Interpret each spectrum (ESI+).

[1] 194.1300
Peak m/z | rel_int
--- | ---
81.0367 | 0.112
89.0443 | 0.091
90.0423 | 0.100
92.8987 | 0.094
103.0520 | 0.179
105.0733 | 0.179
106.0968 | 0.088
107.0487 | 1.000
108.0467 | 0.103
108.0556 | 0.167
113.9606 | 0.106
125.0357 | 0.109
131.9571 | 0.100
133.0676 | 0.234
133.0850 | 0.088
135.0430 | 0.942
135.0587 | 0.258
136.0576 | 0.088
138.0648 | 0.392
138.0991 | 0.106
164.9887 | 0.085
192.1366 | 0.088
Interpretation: Composition C10H16N3O+; not identified further. A better scan would help confirm this. It comes off at 11.6 min.

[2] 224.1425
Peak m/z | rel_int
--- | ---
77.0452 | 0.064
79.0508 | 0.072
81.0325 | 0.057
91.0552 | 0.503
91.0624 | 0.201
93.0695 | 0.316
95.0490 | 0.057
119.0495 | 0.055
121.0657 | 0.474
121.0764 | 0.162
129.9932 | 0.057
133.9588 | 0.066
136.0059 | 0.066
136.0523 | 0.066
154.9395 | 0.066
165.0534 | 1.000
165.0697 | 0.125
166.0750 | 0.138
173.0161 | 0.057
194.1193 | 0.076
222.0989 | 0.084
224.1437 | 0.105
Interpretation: Tentative formulas, best first: C11H18N3O2+, score 0.11. It comes off at 11.7 min.

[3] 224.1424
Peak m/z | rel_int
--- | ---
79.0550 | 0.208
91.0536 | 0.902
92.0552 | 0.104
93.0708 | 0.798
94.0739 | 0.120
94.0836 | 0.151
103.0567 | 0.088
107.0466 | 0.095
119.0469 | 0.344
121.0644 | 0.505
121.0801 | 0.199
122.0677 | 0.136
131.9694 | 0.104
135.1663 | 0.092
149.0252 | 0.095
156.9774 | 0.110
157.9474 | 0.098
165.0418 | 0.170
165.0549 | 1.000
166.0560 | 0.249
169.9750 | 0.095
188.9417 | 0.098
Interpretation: Small ions: 93.0708 C7H9+, 79.0550 C6H7+. Tentative formulas, best first: C11H18N3O2+, score 0.08. It comes off at 11.8 min.

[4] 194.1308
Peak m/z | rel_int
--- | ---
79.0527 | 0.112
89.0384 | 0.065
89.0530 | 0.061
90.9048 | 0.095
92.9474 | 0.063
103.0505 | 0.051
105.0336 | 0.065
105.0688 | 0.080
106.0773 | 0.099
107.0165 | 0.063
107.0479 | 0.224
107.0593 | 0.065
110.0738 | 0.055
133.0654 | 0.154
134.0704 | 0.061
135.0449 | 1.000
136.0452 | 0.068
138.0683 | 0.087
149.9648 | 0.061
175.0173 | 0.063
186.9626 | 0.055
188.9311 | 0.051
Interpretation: Ion formula probably C10H16N3O+. The call may need more than this one scan. Much of the strong signal is not assigned to this ion. It comes off at 11.8 min.

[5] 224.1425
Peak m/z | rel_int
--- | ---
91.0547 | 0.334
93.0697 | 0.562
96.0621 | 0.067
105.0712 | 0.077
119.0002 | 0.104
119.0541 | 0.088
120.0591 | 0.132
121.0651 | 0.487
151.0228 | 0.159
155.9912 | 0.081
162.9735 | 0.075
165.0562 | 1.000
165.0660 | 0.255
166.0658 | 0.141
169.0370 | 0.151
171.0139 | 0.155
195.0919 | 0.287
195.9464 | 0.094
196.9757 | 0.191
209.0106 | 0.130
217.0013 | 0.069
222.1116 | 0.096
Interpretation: Losses from the precursor: C3H9N to 165.0660. It comes off at 11.8 min.

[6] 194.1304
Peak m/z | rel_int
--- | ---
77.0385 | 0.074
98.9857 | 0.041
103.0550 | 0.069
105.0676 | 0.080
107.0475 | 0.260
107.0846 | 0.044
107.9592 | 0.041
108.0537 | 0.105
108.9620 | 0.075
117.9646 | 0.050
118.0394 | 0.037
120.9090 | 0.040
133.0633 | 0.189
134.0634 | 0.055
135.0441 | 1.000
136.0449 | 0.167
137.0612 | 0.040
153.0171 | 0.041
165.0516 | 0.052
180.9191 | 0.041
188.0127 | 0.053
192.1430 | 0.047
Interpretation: Ion formula probably C10H16N3O+. The call may need more than this one scan. It comes off at 11.8 min.

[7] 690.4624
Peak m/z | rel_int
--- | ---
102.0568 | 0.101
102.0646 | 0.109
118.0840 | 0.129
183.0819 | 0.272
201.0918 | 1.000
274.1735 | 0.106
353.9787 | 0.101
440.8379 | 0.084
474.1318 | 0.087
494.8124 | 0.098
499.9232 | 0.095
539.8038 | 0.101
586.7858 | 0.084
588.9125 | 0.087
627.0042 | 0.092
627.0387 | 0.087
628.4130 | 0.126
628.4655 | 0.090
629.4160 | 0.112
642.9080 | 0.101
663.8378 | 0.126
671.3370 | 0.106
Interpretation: Small ions: 102.0646 C3H8N3O+, 102.0568 C4H8NO2+. It comes off at 11.9 min.

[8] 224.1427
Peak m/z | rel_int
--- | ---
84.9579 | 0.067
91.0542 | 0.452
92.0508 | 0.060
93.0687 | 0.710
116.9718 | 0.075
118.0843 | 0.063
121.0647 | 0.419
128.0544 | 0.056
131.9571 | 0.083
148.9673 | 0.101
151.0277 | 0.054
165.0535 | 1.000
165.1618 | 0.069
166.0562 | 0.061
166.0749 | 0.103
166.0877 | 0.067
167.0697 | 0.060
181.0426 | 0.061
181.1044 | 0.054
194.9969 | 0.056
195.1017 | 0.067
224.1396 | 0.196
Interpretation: Tentative formulas, best first: C11H18N3O2+, score 0.09. It comes off at 12.0 min.

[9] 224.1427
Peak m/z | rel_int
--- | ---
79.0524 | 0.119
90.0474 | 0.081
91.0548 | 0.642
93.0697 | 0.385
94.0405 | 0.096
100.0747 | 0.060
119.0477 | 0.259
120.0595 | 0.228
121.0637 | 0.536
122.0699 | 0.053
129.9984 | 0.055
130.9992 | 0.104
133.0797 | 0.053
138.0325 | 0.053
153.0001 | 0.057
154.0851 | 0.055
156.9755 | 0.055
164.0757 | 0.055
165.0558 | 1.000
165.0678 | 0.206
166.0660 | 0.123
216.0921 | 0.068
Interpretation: Losses from the precursor: C3H9N to 165.0678. Tentative formulas, best first: C8H22N3O2S+, score 0.13. It comes off at 12.0 min.

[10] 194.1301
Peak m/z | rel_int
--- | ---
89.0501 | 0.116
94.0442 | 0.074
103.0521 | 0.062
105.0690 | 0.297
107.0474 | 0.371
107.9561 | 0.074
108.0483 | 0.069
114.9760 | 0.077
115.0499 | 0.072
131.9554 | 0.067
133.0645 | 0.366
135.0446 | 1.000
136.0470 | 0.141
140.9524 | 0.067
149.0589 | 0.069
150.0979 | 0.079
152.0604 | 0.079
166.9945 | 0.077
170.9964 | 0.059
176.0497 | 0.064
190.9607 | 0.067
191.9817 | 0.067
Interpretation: Composition C10H16N3O+; not identified further. A better scan would help confirm this. It comes off at 12.0 min.

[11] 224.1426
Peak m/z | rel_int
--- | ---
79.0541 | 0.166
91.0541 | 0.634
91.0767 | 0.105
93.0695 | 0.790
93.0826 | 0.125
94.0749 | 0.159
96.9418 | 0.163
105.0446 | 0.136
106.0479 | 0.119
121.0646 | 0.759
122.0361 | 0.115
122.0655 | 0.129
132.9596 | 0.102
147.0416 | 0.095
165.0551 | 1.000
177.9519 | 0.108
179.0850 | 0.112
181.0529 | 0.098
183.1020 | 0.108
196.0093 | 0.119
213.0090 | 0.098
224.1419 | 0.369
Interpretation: Small ions: 91.0767 C4H11O2+. Tentative formulas, best first: C11H18N3O2+, score 0.11. It comes off at 12.1 min.

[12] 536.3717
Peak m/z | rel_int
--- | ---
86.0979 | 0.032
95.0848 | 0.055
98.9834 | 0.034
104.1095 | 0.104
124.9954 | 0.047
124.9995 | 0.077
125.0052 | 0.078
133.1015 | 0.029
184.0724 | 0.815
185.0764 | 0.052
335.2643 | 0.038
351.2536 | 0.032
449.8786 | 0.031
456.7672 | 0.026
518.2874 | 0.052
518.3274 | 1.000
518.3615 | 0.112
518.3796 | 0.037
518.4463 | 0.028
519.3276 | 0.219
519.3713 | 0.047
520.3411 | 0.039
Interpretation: Composition C27H55NO7P+; not identified further. A better scan would help confirm this. It comes off at 12.1 min.

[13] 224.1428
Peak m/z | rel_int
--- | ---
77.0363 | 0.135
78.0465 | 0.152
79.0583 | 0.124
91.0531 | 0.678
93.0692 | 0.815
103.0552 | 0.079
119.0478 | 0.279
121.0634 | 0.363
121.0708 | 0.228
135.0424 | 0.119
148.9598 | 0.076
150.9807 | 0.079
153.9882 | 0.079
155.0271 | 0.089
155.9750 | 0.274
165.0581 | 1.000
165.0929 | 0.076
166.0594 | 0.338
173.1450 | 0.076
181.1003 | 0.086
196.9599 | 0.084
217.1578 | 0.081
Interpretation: Tentative formulas, best first: C16H18N+, score 0.30. It comes off at 12.1 min.

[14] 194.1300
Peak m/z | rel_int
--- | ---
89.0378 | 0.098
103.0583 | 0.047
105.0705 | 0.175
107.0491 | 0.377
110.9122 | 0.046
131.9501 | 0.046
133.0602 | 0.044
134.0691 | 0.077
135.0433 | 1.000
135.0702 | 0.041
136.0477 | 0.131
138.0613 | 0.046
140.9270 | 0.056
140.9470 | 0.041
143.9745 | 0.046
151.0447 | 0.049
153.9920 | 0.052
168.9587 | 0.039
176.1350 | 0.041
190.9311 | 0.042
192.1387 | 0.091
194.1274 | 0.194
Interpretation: Ion formula probably C10H16N3O+. It comes off at 12.2 min.

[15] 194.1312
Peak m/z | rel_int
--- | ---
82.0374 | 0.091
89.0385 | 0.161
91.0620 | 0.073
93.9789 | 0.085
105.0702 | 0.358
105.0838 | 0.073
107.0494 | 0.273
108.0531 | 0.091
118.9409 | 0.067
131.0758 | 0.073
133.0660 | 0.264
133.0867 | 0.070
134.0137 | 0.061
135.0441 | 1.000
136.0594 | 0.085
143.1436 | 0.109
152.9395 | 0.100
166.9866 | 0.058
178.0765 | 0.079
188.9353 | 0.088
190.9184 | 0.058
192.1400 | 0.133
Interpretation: Composition C10H16N3O+; not identified further. A better scan would help confirm this. It comes off at 12.2 min.

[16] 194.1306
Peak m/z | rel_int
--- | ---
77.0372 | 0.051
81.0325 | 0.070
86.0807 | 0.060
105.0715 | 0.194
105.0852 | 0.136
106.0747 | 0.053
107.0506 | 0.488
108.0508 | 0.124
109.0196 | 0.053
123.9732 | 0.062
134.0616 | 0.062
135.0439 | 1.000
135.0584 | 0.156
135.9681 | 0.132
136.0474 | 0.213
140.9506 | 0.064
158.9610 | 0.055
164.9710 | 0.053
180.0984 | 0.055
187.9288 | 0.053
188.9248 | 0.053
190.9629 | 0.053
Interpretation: Composition C10H16N3O+; not identified further. A better scan would help confirm this. It comes off at 12.3 min.

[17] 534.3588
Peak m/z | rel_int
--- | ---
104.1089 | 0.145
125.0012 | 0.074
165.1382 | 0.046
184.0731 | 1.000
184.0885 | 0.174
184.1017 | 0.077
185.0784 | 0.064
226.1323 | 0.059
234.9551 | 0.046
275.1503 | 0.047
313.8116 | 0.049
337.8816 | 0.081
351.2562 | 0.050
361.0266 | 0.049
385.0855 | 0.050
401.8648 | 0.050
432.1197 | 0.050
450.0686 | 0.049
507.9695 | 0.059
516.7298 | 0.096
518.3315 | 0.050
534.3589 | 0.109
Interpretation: Tentatively the lipid LPC 19:2 (C27H52NO7P, [M+H]+). Confidence 0.57. It comes off at 12.4 min.
Annotated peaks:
- m/z 104.1089 C5H14NO+
- m/z 125.0012 C2H6O4P+
- m/z 184.0731 C5H15NO4P+
- m/z 534.3589 C27H53NO7P+ (precursor)

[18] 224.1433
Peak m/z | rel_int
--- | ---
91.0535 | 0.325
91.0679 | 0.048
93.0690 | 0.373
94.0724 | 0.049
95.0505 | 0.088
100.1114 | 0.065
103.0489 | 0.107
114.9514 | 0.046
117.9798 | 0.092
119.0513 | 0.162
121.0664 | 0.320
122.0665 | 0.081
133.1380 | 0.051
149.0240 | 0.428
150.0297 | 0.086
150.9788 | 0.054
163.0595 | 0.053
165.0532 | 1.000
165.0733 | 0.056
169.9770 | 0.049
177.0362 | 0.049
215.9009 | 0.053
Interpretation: Small ions: 100.1114 C6H14N+. It comes off at 12.4 min.

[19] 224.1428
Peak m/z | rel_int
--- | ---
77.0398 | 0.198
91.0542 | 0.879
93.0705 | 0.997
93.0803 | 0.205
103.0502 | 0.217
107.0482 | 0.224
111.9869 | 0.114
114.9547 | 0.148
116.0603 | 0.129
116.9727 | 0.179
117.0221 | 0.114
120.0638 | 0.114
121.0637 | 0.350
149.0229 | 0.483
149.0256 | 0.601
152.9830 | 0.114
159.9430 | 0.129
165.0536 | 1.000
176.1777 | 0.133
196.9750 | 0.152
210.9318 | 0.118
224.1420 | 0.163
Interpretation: Small ions: 93.0705 C7H9+. It comes off at 12.5 min.

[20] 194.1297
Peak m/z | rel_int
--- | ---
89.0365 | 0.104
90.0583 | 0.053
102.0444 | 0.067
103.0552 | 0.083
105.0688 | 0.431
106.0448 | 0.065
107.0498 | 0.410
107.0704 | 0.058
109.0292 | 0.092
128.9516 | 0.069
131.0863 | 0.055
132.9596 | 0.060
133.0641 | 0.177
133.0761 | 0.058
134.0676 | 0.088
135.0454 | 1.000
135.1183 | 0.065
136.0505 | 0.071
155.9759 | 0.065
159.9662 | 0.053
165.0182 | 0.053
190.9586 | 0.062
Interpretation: Composition C10H16N3O+; not identified further. A better scan would help confirm this. It comes off at 12.5 min.

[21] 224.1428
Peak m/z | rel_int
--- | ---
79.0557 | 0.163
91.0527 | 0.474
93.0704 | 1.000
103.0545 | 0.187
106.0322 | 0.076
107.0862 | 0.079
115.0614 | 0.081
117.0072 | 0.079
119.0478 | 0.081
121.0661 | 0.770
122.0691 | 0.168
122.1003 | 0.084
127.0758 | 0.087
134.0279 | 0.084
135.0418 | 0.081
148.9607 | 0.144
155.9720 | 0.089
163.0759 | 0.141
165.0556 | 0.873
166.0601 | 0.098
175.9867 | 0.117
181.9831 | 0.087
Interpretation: Small ions: 107.0862 C8H11+, 79.0557 C6H7+. It comes off at 12.5 min.

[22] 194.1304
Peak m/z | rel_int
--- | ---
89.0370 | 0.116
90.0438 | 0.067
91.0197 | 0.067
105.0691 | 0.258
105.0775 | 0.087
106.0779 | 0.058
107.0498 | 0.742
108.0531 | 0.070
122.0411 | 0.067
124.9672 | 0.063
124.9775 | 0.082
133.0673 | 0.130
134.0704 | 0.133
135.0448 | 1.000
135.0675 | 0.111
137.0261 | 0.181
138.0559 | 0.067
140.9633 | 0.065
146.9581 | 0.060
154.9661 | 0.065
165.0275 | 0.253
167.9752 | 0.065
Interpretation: Composition C10H16N3O+; not identified further. A better scan would help confirm this. It comes off at 12.5 min.
